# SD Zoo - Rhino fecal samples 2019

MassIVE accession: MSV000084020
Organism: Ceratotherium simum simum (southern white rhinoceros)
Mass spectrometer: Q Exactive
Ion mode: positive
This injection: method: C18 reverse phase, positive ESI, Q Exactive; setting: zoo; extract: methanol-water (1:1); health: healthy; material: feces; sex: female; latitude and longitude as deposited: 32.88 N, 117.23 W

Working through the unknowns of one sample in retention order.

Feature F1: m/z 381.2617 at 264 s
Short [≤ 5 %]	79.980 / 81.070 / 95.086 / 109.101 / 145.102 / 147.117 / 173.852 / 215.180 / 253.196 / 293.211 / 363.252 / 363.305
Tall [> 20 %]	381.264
Tentative composition C20H38NaO5+. A better scan would help confirm this.
Peaks: 381.264: precursor; 363.252: C20H36NaO4+; 293.211: C18H29O3+; 253.196: C19H25+; 147.117: C11H15+; 145.102: C11H13+; 109.101: C8H13+; 95.086: C7H11+; 81.070: C6H9+

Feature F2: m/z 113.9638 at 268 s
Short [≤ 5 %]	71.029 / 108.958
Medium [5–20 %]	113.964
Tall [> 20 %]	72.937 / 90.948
Reads as iron adduct ion (FeC2H4NO+).

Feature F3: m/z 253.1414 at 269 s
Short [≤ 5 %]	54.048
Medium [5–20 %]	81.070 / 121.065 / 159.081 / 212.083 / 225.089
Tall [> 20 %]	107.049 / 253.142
Composition C12H22NaO4+; not identified further. A better scan would help confirm this.
Peaks: 253.142: precursor; 121.065: C8H9O+; 107.049: C7H7O+; 81.070: C6H9+

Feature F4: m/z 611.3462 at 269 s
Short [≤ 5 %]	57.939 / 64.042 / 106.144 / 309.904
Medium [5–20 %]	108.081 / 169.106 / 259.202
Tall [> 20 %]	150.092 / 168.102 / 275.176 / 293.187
Tentative composition C33H47N4O7+. A better scan would help confirm this.
Peaks: 293.187: C16H25N2O3+; 275.176: C16H23N2O2+; 259.202: C13H27N2O3+; 168.102: C9H14NO2+; 150.092: C9H12NO+; 108.081: C7H10N+

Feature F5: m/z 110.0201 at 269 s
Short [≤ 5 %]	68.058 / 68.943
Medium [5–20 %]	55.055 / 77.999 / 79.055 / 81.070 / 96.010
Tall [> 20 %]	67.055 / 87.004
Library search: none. No formula scored well.

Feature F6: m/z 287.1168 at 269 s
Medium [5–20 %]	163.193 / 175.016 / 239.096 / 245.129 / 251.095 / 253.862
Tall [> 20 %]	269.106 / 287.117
Reads as metal adduct ion.

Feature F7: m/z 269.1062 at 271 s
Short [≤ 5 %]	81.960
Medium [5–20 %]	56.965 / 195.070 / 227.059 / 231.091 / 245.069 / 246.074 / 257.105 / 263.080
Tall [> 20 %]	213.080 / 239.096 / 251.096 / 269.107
Reads as metal adduct ion.

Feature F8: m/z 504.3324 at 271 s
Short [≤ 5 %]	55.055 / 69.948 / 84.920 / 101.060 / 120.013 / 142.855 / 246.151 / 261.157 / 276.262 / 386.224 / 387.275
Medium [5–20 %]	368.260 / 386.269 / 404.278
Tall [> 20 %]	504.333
Ion C29H46NO6+, likely [M+H]+ of C29H45NO6; structure open.
Peaks: 504.333: precursor; 386.269: C24H36NO3+; 386.224: C27H30O2+•; 368.260: C24H34NO2+; 101.060: C5H9O2+; 55.055: C4H7+

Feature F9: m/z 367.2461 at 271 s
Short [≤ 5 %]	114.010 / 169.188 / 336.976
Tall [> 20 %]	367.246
Composition C19H36NaO5+; not identified further. A better scan would help confirm this.

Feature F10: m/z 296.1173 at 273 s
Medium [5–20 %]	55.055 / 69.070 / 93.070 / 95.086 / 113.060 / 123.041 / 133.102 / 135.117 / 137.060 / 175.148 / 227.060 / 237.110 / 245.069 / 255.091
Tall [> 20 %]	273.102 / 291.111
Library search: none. No formula scored well. Low-mass fragments fit 137.060 C8H9O2+, 135.117 C10H15+, 113.060 C6H9O2+, 95.086 C7H11+, 93.070 C7H9+, 69.070 C5H9+.

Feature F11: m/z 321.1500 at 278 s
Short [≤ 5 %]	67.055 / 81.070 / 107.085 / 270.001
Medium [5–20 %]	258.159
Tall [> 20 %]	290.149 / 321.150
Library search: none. No formula scored well. Low-mass fragments fit 107.085 C8H11+, 81.070 C6H9+, 67.055 C5H7+.

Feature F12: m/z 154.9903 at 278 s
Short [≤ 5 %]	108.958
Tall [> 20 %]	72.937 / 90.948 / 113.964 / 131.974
Reads as inorganic or metal-containing ion.

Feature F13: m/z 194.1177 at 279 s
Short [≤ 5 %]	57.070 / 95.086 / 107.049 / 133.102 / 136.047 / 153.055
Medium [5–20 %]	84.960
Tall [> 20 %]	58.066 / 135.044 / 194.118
[M]+ of C11H16NO2; best candidate, uncertain: (4-carboxyphenyl)methyl-trimethylazanium, C[N+](C)(C)Cc1ccc(C(=O)O)cc1.
Peaks: 194.118: precursor; 135.044: C8H7O2+; 133.102: C10H13+; 107.049: C7H7O+; 95.086: C7H11+; 58.066: C3H8N+; 57.070: C4H9+
Possible structures for C11H16NO2 [M]+ (probability): (4-carboxyphenyl)methyl-trimethylazanium, C[N+](C)(C)Cc1ccc(C(=O)O)cc1: 0.56; (3-carboxyphenyl)methyl-trimethylazanium, C[N+](C)(C)Cc1cccc(C(=O)O)c1: 0.06; none of these: 0.38

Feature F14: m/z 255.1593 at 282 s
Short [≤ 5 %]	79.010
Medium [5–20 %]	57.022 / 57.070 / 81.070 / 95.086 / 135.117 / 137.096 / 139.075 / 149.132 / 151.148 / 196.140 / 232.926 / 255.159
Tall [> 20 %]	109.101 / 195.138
Ion C14H23O4+, likely [M+H]+ of C14H22O4; structure open.
Peaks: 255.159: precursor; 195.138: C12H19O2+; 151.148: C11H19+; 149.132: C11H17+; 139.075: C8H11O2+; 137.096: C9H13O+; 135.117: C10H15+; 109.101: C8H13+; 95.086: C7H11+; 81.070: C6H9+; 57.070: C4H9+

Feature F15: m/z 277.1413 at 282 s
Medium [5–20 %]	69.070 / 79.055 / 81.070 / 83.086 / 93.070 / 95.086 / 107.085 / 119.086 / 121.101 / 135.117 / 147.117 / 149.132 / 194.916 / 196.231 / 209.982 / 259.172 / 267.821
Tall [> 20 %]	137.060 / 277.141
Ion C14H22NaO4+, likely [M+Na]+ of C14H22O4; structure open. This ion alone may not settle the call.
Peaks: 277.141: precursor; 149.132: C11H17+; 147.117: C11H15+; 137.060: C8H9O2+; 135.117: C10H15+; 121.101: C9H13+; 119.086: C9H11+; 107.085: C8H11+; 95.086: C7H11+; 93.070: C7H9+; 83.086: C6H11+; 81.070: C6H9+; 79.055: C6H7+; 69.070: C5H9+

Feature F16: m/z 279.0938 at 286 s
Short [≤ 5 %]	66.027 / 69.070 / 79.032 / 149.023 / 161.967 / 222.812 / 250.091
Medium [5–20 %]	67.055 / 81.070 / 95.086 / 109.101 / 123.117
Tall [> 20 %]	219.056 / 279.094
Composition C18H16OP+; not identified further.

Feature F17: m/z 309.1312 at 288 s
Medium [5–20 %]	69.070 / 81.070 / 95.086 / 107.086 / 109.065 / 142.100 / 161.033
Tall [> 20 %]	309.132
Tentative composition C14H22NaO6+. A better scan would help confirm this.
Peaks: 309.132: precursor; 109.065: C7H9O+; 107.086: C8H11+; 95.086: C7H11+; 81.070: C6H9+; 69.070: C5H9+

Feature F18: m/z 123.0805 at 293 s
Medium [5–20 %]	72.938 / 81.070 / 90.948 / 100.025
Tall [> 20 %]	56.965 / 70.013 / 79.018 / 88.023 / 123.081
Ion C8H11O+, likely [M+H]+ of C8H10O; structure open.

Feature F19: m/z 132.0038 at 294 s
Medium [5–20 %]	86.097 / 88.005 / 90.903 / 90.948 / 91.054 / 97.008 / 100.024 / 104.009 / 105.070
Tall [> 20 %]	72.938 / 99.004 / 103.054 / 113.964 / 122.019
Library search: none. No formula scored well.
